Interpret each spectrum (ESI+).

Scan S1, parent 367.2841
109.101; 72% (C8H13+)
121.101; 43% (C9H13+)
135.116; 50% (C10H15+)
159.116; 66% (C12H15+)
161.132; 64% (C12H17+)
255.210; 60% (C19H27+)
307.165; 100%
349.214; 84%
349.252; 64%
349.289; 67%
Annotation: Best ion formula, uncertain: C22H39O4+. Confidence 0.60. tR 554 s.

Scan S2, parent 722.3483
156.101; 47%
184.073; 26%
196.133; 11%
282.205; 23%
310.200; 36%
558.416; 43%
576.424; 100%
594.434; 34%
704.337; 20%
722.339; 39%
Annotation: Losses from the precursor: H2O to 704.337. Fragments with one fitting formula: 156.101 C8H14NO2+. No confident formula. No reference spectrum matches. tR 562 s.

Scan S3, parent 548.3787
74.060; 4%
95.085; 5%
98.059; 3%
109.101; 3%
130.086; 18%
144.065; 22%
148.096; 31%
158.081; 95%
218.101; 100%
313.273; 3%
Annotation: Ranked ion formulas (unconfirmed): C28H54NO9+ (score 0.82, explains 100%). Under C28H54NO9+: fragments: 218.101 C9H16NO5+, 158.081 C7H12NO3+, 95.085 C7H11+. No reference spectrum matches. tR 563 s.

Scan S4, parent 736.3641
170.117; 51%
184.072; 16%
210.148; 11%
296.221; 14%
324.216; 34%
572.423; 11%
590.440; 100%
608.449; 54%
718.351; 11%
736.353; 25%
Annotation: Losses from the precursor: H2O to 718.351. Fragments with one fitting formula: 170.117 C9H16NO2+. No confident formula. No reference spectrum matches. tR 570 s.

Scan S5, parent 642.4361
73.028; 1%
86.096; 3%
104.106; 100% (C5H14NO+)
132.101; 31% (C6H14NO2+)
178.107; 7% (C7H16NO4+)
184.073; 4%
252.144; 2%
408.310; 4%
514.286; 2%
642.434; 48% (precursor)
Annotation: Best ion formula, uncertain: C38H60NO7+. Confidence 0.70. tR 572 s.
Candidates for C38H59NO7 [M+H]+, with the chance of each: CCC=CCC=CCC=CCC=CCC=CCC=CCC=CCC=CCCC(=O)OCC(O)COC(OCC[N+](C)(C)C)C(=O)[O-] (in silico), p=14%; other, p=86%

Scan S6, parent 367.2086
97.100; 54% (C7H13+)
109.100; 56% (C8H13+)
121.100; 54% (C9H13+)
123.116; 55% (C9H15+)
133.100; 53% (C10H13+)
293.152; 49%
307.167; 54%
335.198; 59%
349.212; 91%
349.251; 100%
Annotation: Best ion formula, uncertain: C18H32NaO6+. A better scan would help confirm this. Confidence 0.83. tR 574 s.

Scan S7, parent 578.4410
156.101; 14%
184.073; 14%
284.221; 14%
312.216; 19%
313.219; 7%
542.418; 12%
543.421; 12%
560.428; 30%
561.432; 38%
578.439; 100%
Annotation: Losses from the precursor: H2O to 560.428, 2 H2O to 542.418. Fragments with one fitting formula: 156.101 C8H14NO2+. No confident formula. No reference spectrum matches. tR 576 s.

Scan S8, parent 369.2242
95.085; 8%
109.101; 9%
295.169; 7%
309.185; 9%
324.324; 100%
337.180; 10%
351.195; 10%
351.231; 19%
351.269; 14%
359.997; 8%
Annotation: Best ion formula, uncertain: C18H34NaO6+. The call may need more than this one scan. tR 579 s.

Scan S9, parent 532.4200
341.304; 1% (C21H41O3+)
369.299; 1% (C22H41O4+)
532.418; 100% (precursor)
Annotation: Best ion formula, uncertain: C29H58NO7+. Confidence 0.52. tR 586 s.

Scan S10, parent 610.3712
65.931; 3%
131.972; 3%
155.051; 3%
184.073; 100% (C5H15NO4P+)
282.733; 3%
386.837; 4%
403.805; 3%
440.944; 3%
549.428; 3%
582.454; 3%
Annotation: Tentatively the lipid PC 21:1;O2 (C29H56NO10P, [M+H]+). Confidence 0.54. tR 587 s.

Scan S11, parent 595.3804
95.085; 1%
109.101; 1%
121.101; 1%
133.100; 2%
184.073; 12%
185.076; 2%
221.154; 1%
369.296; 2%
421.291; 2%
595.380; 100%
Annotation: Fragments with one fitting formula: 133.100 C10H13+, 121.101 C9H13+, 109.101 C8H13+, 95.085 C7H11+. No confident formula. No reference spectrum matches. tR 594 s.

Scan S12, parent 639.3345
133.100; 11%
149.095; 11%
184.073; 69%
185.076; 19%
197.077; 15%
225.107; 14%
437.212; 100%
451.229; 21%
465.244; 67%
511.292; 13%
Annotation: Fragments with one fitting formula: 149.095 C10H13O+, 133.100 C10H13+. No confident formula. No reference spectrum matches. tR 599 s.

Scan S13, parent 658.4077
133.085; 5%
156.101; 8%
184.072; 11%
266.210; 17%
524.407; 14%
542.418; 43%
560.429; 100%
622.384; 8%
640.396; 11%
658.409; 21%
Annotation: Losses from the precursor: H2O to 640.396, H3PO4 to 560.429. Fragments with one fitting formula: 156.101 C8H14NO2+, 133.085 C6H13O3+. No confident formula. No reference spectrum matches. tR 599 s.

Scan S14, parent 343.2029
71.085; 7% (C5H11+)
127.015; 3%
161.132; 1%
203.046; 95% (C8H12O4P+)
204.049; 6%
273.124; 100% (C13H22O4P+)
274.127; 11%
343.201; 1% (precursor)
Annotation: Likely formula C18H31O4P ([M+H]+, ion C18H32O4P+). Class: Organic phosphoric acids and derivatives. Confidence 0.89. tR 604 s.
Candidates for C18H31O4P [M+H]+, with the chance of each: CCC(C)(C)c1ccc(OP(=O)(OC)OC)c(C(C)(C)CC)c1 (in silico), p=20%; other, p=80%

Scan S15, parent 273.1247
71.085; 6% (C5H11+)
203.046; 100% (C10H12KO2+)
273.125; 24% (precursor)
Annotation: Best ion formula, uncertain: C15H22KO2+. Another ion of the same compound would help confirm this. Confidence 0.56. tR 605 s.

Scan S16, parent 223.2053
109.101; 1% (C8H13+)
111.080; 2% (C7H11O+)
125.095; 3% (C8H13O+)
153.127; 2% (C10H17O+)
193.064; 1%
195.116; 1%
203.048; 2%
205.194; 1% (C15H25+)
217.064; 5%
223.205; 100% (precursor)
Annotation: Likely formula C15H26O ([M+H]+, ion C15H27O+). Confidence 0.97. tR 612 s.

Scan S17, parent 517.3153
179.143; 2%
181.049; 4%
207.137; 5% (C13H19O2+)
209.116; 56% (C12H17O3+)
210.120; 13%
219.101; 3%
237.111; 100% (C13H17O4+)
238.115; 28%
255.122; 2%
293.174; 4%
Annotation: Likely formula C30H44O7 ([M+H]+, ion C30H45O7+). Confidence 0.71. tR 630 s.

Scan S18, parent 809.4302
133.101; 10% (C10H13+)
184.073; 18% (C9H12O4+•)
206.065; 42%
257.228; 13%
265.062; 34% (C13H14O4P+)
274.253; 12%
294.277; 15%
335.139; 100% (C18H24O4P+)
405.217; 95% (C23H34O4P+)
809.433; 12% (precursor)
Annotation: Likely formula C23H33O4P ([2M+H]+, ion C46H67O8P2+). Another ion of the same compound would help confirm this. Confidence 0.74. tR 638 s.

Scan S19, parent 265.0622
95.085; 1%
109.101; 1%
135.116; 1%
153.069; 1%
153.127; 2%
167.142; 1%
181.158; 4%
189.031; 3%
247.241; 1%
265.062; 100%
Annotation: Best ion formula, uncertain: C13H14O4P+. A better scan would help confirm this. tR 639 s.

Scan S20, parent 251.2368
109.101; 4% (C8H13+)
111.080; 2% (C7H11O+)
121.101; 2% (C9H13+)
125.096; 4% (C8H13O+)
181.158; 3% (C12H21O+)
195.117; 2%
195.174; 2% (C13H23O+)
209.131; 3%
233.226; 2% (C17H29+)
251.236; 100% (precursor)
Annotation: Likely formula C17H30O ([M+H]+, ion C17H31O+). Confidence 0.90. tR 640 s.
Candidates for C17H30O [M+H]+, with the chance of each: 5,5-dimethyl-3-nonylcyclohex-2-en-1-one, CCCCCCCCCC1=CC(=O)CC(C)(C)C1, p=26%; other, p=74%

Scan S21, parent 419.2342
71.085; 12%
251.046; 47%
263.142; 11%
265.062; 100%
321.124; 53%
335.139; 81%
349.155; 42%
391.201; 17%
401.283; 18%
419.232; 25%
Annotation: Losses from the precursor: C2H4 to 391.201. Fragments with one fitting formula: 71.085 C5H11+. No confident formula. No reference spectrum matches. tR 646 s.

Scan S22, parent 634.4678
139.075; 12% (C8H11O2+)
142.086; 14% (C7H12NO2+)
147.117; 14% (C11H15+)
156.101; 100% (C8H14NO2+)
175.112; 17% (C12H15O+)
192.138; 20% (C12H18NO+)
255.231; 12% (C16H31O2+)
258.185; 19% (C17H24NO+)
456.304; 12%
499.205; 43%
Annotation: Best ion formula, uncertain: C37H64NO7+. Another ion of the same compound would help confirm this. Confidence 0.56. tR 651 s.

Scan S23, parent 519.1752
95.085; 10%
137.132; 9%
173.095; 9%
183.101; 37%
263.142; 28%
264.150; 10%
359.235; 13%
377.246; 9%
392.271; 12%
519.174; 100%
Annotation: Fragments with one fitting formula: 137.132 C10H17+, 95.085 C7H11+. No confident formula. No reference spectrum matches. tR 652 s.

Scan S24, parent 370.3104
70.065; 28% (C4H8N+)
112.075; 100% (C6H10NO+)
288.232; 7% (C19H30NO+)
352.318; 2%
359.998; 3%
370.310; 46% (precursor)
Annotation: Best ion formula, uncertain: C25H40NO+. Confidence 0.52. tR 653 s.

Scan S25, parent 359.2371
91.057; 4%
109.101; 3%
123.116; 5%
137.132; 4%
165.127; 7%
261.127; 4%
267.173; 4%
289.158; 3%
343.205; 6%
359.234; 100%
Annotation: Ranked ion formulas (unconfirmed): C26H31O+ (score 0.77, explains 82%). Under C26H31O+: fragments: 343.205 C25H27O+, 289.158 C21H21O+, 267.173 C19H23O+, 261.127 C19H17O+, 165.127 C11H17O+, 137.132 C10H17+, 123.116 C9H15+, 109.101 C8H13+. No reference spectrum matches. tR 658 s.

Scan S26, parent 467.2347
71.085; 10% (C5H11+)
327.077; 100% (C18H16O4P+)
328.080; 30%
329.083; 2%
397.155; 74% (C23H26O4P+)
398.158; 31%
399.161; 3%
467.233; 24% (precursor)
Annotation: Best ion formula, uncertain: C28H36O4P+. Confidence 0.68. tR 659 s.

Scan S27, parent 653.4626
113.095; 10% (C7H13O+)
121.101; 9% (C9H13+)
125.096; 10% (C8H13O+)
135.117; 14% (C10H15+)
157.085; 100% (C8H13O3+)
189.112; 10% (C9H17O4+)
211.132; 13% (C12H19O3+)
259.168; 13% (C17H23O2+)
277.179; 33% (C17H25O3+)
475.303; 10%
Annotation: Best ion formula, uncertain: C37H65O9+. Confidence 0.77. tR 663 s.

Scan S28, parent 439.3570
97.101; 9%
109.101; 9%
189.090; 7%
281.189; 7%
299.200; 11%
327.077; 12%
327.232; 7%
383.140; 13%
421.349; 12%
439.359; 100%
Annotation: Fragments with one fitting formula: 109.101 C8H13+, 97.101 C7H13+. No confident formula. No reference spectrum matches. tR 667 s.

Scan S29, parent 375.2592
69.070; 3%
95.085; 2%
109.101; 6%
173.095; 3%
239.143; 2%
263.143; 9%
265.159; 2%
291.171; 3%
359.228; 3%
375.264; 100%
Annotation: Fragments with one fitting formula: 109.101 C8H13+, 95.085 C7H11+, 69.070 C5H9+. No confident formula. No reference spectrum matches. tR 668 s.

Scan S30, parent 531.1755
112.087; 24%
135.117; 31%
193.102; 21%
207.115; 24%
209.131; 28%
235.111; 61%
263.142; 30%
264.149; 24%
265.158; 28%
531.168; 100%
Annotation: Fragments with one fitting formula: 135.117 C10H15+. No confident formula. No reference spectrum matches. tR 670 s.

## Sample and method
Source given for the study: environmental samples
MS platform: LTQ Orbitrap Elite
Material: seawater or river water
Latitude and longitude as deposited: 32.87 N, 117.26 W
Extract: PPL solid-phase extraction
Setting: surf zone
Method: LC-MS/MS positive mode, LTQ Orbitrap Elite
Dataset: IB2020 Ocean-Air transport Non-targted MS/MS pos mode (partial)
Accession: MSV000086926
